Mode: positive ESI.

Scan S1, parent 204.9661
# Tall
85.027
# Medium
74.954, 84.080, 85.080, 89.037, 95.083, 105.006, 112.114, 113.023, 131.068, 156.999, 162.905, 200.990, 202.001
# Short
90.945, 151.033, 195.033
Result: Unknown. Retention 40 s.

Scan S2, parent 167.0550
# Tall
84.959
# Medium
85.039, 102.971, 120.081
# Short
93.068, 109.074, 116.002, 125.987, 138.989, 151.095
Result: Small ions: 85.039 C3H5N2O+. Retention 125 s.

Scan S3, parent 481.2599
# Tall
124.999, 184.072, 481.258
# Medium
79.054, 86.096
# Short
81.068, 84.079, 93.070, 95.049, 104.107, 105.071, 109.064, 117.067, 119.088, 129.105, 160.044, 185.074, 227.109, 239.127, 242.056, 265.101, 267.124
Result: Small ions: 104.107 C5H14NO+, 93.070 C7H9+, 86.096 C5H12N+, 84.079 C5H10N+, 79.054 C6H7+. Possible markers: 104.107 (choline). Retention 139 s.

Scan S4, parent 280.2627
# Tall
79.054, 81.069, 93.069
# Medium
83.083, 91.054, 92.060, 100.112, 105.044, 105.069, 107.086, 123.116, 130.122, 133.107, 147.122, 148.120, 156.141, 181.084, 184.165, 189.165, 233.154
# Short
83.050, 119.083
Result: Composition C18H34NO+; not identified further. Estimated probability 0.99. Retention 176 s.
Peak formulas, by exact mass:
- 79.054: C6H7+
- 81.069: C6H9+
- 83.050: C5H7O+
- 91.054: C7H7+
- 93.069: C7H9+
- 100.112: C6H14N+
- 105.069: C8H9+
- 107.086: C8H11+
- 123.116: C9H15+
- 130.122: C7H16NO+

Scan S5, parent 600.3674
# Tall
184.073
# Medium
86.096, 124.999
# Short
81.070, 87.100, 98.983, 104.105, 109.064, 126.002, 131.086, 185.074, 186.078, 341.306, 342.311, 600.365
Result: Best ion formula, uncertain: C31H55NO8P+. Retention 193 s.
Peak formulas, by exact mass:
- 86.096: C5H12N+
- 98.983: H4O4P+
- 600.365: C31H55NO8P+ precursor

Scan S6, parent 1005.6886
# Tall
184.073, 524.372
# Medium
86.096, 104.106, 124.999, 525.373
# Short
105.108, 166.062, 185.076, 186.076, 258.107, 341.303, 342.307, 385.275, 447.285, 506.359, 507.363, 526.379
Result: Small ions: 104.106 C5H14NO+, 86.096 C5H12N+. Possible markers: 104.106 (choline). Retention 195 s.

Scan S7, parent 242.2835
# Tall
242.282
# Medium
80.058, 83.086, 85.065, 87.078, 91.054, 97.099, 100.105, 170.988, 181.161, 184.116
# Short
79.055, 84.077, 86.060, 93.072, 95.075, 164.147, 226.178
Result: Best ion formula, uncertain: C16H36N+. Retention 250 s.

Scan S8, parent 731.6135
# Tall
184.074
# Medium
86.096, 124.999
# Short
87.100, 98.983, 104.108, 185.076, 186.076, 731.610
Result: Composition C41H84N2O6P+; not identified further. This scan alone may not settle the call. Estimated probability 0.96. Retention 351 s.
Peak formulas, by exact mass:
- 86.096: C5H12N+
- 731.610: C41H84N2O6P+ precursor

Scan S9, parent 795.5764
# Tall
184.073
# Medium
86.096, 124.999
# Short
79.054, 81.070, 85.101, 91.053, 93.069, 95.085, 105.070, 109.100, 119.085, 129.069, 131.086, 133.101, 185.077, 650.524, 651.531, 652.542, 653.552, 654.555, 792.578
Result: Best ion formula, uncertain: C45H81NO8P+. Retention 368 s.

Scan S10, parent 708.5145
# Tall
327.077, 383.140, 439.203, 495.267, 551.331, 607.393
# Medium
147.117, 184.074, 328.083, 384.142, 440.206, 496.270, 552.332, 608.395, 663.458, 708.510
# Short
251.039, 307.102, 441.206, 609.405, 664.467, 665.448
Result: Losses from the precursor: C2H7N to 663.458. Small ions: 147.117 C11H15+. Tentative formulas, best first: C37H75NO9P+ (93% of fragment height). Retention 422 s.

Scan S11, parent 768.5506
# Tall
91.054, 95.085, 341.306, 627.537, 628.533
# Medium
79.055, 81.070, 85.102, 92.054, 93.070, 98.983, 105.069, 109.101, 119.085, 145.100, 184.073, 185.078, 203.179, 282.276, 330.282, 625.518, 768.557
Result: Best ion formula, uncertain: C43H79NO8P+. Likely class: Glycerophospholipids. Estimated probability 0.88. Retention 546 s.
Peak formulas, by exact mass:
- 81.070: C6H9+
- 85.102: C6H13+
- 91.054: C7H7+
- 93.070: C7H9+
- 95.085: C7H11+
- 98.983: H4O4P+
- 105.069: C8H9+
- 109.101: C8H13+
- 119.085: C9H11+
- 145.100: C11H13+
- 203.179: C15H23+
- 282.276: C18H36NO+
- 627.537: C41H71O4+
- 768.557: C43H79NO8P+ precursor

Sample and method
Sample origin: Mus musculus
Instrument: maXis
Preparation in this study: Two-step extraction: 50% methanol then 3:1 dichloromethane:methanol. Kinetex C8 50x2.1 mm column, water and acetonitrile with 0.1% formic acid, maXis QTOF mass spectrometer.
Health: uninfected control
Material: heart tissue
Data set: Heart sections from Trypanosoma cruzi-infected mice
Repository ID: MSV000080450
